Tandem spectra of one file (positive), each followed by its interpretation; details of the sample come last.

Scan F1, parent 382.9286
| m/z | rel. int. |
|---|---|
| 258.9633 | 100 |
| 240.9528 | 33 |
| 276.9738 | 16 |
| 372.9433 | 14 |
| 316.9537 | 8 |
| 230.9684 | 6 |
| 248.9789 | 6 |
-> Likely inorganic or metal-containing ion. (p = 0.80). RT = 87 s

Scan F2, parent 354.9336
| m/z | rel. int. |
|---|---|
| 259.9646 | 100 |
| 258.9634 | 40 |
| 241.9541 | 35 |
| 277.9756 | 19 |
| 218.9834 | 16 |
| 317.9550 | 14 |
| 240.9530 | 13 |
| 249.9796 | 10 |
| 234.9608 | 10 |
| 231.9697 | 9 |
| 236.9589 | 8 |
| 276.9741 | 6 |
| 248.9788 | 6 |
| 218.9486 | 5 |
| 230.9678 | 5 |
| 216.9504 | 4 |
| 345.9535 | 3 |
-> Likely inorganic or metal-containing ion. (p = 0.65). RT = 87 s

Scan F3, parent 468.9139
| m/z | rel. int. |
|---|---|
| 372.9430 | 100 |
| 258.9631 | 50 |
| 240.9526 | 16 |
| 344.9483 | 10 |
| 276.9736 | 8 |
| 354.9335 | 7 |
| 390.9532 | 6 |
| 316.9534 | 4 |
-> Likely inorganic or metal-containing ion. (p = 0.80). RT = 89 s

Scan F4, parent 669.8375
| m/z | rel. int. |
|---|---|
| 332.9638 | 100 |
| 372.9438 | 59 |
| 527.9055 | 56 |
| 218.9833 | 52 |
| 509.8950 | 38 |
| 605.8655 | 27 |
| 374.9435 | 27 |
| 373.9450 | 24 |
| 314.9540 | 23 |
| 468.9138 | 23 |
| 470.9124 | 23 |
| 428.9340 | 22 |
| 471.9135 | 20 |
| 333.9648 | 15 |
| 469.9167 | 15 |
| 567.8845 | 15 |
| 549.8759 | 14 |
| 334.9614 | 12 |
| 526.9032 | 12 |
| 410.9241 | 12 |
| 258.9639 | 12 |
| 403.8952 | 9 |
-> Likely inorganic or metal-containing ion. (p = 0.80). RT = 89 s

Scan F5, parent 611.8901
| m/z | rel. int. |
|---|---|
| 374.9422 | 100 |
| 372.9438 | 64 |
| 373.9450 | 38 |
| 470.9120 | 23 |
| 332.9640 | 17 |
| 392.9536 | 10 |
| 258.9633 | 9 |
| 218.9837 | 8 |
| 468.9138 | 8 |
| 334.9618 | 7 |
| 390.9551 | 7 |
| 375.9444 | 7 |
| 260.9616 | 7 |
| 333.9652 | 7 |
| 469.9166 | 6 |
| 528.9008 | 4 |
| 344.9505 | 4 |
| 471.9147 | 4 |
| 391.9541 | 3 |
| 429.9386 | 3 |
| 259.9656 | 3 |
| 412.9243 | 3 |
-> Likely inorganic or metal-containing ion. (p = 0.80). RT = 88 s

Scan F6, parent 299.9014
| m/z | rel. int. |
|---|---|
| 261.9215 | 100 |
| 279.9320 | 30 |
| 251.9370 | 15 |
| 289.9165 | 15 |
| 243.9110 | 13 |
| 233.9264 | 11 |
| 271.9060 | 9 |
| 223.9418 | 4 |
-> Likely inorganic or metal-containing ion. (p = 0.80). RT = 88 s

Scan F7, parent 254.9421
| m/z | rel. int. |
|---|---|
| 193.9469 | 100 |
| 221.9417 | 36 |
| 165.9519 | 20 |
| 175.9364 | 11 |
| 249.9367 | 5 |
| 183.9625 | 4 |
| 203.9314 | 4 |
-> Likely inorganic or metal-containing ion. (p = 0.80). RT = 88 s

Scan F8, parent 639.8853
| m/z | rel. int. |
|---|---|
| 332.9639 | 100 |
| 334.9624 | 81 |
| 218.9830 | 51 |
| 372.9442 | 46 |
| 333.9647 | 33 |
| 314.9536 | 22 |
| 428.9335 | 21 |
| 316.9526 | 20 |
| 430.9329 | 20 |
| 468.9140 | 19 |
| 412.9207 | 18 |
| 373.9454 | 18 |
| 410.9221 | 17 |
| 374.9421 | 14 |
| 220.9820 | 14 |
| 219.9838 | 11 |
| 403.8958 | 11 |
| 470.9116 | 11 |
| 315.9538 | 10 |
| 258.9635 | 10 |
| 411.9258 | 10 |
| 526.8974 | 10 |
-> Likely inorganic or metal-containing ion. (p = 0.80). RT = 89 s

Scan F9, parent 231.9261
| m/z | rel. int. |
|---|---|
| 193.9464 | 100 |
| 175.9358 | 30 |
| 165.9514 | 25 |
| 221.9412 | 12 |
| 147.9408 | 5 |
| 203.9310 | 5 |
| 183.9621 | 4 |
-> Likely inorganic or metal-containing ion. (p = 0.80). RT = 88 s

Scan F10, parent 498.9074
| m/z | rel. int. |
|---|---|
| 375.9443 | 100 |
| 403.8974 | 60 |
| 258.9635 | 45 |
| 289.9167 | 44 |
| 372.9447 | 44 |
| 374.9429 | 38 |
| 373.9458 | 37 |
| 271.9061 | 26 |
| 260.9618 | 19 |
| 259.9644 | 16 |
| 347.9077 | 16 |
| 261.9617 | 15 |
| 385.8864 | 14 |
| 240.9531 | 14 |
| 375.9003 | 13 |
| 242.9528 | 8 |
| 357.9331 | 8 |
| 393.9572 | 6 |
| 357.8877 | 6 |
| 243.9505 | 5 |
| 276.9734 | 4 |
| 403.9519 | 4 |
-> Likely inorganic or metal-containing ion. (p = 0.80). RT = 88 s

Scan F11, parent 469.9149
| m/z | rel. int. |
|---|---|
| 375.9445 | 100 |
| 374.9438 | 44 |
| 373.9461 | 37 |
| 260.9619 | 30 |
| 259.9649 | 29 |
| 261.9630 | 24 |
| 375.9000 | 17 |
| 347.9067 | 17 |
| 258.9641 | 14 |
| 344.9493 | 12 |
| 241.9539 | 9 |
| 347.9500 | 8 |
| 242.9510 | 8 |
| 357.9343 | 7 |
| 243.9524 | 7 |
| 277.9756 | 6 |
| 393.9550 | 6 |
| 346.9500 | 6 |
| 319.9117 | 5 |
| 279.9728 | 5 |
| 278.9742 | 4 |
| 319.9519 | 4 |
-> Likely inorganic or metal-containing ion. (p = 0.80). RT = 87 s

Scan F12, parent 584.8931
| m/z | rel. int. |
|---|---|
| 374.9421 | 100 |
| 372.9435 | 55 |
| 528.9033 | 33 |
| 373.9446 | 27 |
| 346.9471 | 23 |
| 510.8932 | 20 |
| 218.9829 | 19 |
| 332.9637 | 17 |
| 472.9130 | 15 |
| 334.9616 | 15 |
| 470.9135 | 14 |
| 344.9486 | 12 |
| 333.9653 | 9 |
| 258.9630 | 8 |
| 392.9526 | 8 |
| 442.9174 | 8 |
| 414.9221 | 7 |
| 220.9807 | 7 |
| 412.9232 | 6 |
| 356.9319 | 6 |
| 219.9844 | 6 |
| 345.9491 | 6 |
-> Likely inorganic or metal-containing ion. (p = 0.80). RT = 87 s

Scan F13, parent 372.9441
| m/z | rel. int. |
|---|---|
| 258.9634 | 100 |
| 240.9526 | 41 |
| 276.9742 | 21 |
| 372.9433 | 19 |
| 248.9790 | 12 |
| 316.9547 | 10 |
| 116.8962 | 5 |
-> Likely inorganic or metal-containing ion. (p = 0.80). RT = 87 s

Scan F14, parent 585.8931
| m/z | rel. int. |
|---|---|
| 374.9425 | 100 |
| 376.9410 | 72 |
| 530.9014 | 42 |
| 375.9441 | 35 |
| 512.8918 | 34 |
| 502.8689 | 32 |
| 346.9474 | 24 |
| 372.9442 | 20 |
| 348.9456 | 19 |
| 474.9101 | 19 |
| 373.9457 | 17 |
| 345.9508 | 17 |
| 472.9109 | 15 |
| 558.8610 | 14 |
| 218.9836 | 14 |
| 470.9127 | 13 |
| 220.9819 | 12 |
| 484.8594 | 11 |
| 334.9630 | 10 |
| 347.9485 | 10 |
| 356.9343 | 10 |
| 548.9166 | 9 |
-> Likely inorganic or metal-containing ion. (p = 0.80). RT = 87 s

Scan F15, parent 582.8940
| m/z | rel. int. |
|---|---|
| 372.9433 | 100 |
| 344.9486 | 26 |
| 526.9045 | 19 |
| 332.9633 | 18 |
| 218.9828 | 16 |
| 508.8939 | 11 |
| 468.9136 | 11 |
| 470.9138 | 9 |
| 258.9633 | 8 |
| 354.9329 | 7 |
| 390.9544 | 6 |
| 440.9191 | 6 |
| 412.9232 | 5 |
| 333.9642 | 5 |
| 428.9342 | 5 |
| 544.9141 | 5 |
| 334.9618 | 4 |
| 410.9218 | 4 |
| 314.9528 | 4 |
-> Likely inorganic or metal-containing ion. (p = 0.80). RT = 89 s

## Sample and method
Source: Sorghum bicolor
MS platform: Orbitrap Fusion
Material: root
Method: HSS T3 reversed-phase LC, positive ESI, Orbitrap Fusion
Strain: accession PI29
Study: Sorghum Root Metabolomics
Repository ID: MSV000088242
